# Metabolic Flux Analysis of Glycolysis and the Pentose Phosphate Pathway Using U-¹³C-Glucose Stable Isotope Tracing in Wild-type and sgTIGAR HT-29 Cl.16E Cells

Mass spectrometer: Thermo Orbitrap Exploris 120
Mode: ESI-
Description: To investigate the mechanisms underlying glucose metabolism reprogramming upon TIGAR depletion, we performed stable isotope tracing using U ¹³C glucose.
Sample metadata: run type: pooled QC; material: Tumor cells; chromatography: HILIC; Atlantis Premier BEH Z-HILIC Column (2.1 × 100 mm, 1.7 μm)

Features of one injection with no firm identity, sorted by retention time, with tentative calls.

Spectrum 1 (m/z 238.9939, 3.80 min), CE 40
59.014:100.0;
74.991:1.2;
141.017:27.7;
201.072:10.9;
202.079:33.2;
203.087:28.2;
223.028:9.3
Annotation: Likely salt cluster ion: C4H9O8PNa-. Confidence 0.92.

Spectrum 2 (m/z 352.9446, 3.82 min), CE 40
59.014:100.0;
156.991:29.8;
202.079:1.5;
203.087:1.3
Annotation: Likely salt cluster ion: C6H12O10PK2-. Confidence 0.93.

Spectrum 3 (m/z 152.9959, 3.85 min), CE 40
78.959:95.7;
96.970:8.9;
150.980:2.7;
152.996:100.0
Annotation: Reads as inorganic or metal-containing ion. Confidence 0.80.

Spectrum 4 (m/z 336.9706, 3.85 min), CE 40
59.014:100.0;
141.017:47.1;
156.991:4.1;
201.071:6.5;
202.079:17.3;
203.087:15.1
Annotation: Likely salt cluster ion: C8H12O8NaK2-. Confidence 0.80.

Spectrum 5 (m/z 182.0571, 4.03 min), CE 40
81.046:82.1 [C4H5N2- from *Cc1cnc[nH]1];
93.046:36.2 [C5H5N2- loss of C2H3NO3];
110.073:100.0 [C5H8N3- loss of C2O3];
138.067:54.3 [C6H8N3O- loss of CO2];
154.062:62.8 [C6H8N3O2- loss of CO];
182.057:62.6 [precursor]
Annotation: Likely 2-formamido-3-(1H-imidazol-5-yl)propanoic acid, O=CNC(Cc1cnc[nH]1)C(=O)O (C7H9N3O3, [M-H]-). Confidence 0.72.
Ranked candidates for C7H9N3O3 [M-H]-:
- 72% 2-formamido-3-(1H-imidazol-5-yl)propanoic acid, O=CNC(Cc1cnc[nH]1)C(=O)O
- 28% none of these

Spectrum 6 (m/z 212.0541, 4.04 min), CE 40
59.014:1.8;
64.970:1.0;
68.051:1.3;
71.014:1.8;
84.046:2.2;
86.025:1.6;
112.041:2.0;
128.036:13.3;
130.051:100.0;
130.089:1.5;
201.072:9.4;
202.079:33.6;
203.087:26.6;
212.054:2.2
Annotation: Small ions: 130.051 C5H8NO3-, 128.036 C5H6NO3-.

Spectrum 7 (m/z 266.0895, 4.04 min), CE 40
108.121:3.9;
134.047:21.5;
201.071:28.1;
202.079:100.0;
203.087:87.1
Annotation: Ion formula probably C10H12N5O4-. Much of the strong signal is not assigned to this ion.

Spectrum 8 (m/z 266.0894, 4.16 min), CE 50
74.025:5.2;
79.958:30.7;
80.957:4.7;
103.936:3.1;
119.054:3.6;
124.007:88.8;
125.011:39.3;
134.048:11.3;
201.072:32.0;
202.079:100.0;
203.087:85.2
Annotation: Small ions: 134.048 C5H4N5-, 74.025 C2H4NO2-. The spectrum may be mixed.

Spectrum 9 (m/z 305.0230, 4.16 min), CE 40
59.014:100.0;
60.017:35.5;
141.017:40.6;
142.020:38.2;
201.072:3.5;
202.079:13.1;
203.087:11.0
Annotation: Likely salt cluster ion: C8H12O8Na3-. Confidence 0.96.

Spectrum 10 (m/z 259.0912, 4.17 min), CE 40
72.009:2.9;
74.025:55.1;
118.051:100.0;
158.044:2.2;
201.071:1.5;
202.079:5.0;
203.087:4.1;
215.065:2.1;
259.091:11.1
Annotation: Small ions: 118.051 C4H8NO3-, 74.025 C2H4NO2-.

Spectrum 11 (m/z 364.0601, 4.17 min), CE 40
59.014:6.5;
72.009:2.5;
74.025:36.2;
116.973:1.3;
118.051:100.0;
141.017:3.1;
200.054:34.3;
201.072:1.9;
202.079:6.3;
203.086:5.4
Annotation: Small ions: 118.051 C4H8NO3-, 74.025 C2H4NO2-, 59.014 C2H3O2-.

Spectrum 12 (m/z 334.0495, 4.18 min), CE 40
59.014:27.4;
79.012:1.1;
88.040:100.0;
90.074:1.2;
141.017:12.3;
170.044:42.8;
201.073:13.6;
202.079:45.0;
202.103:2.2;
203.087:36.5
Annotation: Small ions: 88.040 C3H6NO2-, 59.014 C2H3O2-.

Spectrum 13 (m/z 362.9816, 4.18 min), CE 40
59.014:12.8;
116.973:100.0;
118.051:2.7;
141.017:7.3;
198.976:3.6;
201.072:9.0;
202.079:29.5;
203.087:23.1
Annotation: Likely salt cluster ion: C8H12O8ClNa4-. Confidence 0.79.

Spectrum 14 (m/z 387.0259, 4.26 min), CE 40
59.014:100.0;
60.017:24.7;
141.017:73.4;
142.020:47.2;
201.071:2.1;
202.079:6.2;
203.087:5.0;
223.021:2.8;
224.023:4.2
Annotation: Likely salt cluster ion: C10H15O10Na4-. Confidence 0.86.

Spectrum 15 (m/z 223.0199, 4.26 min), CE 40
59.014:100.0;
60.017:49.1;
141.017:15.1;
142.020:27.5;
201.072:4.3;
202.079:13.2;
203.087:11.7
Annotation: Likely salt cluster ion: C6H9O6Na2-. Confidence 0.97.

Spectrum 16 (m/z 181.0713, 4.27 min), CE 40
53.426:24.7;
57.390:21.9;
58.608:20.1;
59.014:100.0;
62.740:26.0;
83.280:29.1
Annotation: The ion is C6H13O6-. A better scan would help confirm this. Much of the strong signal is not assigned to this ion.

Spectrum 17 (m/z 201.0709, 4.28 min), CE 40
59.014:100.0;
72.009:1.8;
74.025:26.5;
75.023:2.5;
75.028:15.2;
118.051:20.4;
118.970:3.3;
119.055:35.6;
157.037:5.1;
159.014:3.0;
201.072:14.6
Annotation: Small ions: 74.025 C2H4NO2-, 59.014 C2H3O2-. The spectrum may be mixed.

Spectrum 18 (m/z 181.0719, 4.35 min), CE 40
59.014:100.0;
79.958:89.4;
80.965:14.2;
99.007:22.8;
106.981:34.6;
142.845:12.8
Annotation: Ion C6H13O6-, likely [M+HCOO]- of C5H12O4; structure open.

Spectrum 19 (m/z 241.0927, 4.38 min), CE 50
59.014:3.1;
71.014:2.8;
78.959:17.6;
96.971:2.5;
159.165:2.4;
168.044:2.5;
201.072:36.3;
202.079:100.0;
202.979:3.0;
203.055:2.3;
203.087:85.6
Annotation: Ion formula probably C8H17O8-. Much of the strong signal is not assigned to this ion.

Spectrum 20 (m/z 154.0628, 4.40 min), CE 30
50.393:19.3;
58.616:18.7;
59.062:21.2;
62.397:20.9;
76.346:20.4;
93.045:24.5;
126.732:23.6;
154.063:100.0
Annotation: The ion is C6H8N3O2-. A better scan would help confirm this.

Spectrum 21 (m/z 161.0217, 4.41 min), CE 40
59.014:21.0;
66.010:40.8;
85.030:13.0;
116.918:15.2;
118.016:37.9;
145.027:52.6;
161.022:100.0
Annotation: Ion C5HN6O-, likely [M-H]- of C5H2N6O; structure open. The spectrum may be mixed.

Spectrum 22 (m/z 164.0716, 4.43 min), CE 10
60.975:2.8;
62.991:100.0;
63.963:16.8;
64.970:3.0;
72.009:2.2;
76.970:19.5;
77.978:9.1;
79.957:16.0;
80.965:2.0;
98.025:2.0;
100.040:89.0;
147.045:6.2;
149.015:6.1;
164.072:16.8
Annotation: The ion is C9H10NO2-. The spectrum may be mixed.
